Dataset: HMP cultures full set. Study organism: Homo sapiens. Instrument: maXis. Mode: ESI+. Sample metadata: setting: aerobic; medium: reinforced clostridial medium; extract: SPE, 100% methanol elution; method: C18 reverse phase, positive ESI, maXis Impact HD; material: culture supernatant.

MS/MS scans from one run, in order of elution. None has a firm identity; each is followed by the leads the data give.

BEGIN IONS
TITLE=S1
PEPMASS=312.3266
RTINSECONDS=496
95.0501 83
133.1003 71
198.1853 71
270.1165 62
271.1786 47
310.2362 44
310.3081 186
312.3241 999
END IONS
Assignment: Tentative composition C20H42NO+.

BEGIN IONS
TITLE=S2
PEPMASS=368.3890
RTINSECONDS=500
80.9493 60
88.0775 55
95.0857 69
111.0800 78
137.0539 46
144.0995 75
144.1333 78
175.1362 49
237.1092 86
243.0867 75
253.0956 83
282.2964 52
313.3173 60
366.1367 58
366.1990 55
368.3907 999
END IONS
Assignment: Tentative composition C24H50NO+. A better scan would help confirm this.

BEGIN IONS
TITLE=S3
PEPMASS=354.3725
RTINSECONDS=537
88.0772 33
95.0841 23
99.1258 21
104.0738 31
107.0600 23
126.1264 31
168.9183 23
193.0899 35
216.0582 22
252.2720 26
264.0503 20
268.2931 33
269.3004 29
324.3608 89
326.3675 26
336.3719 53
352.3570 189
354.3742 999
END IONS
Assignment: Tentative composition C23H48NO+.

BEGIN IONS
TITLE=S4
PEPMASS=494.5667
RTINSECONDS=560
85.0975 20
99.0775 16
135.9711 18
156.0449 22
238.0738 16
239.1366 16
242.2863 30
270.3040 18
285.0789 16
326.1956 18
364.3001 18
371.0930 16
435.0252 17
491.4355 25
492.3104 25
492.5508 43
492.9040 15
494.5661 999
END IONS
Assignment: Tentative composition C34H72N+.
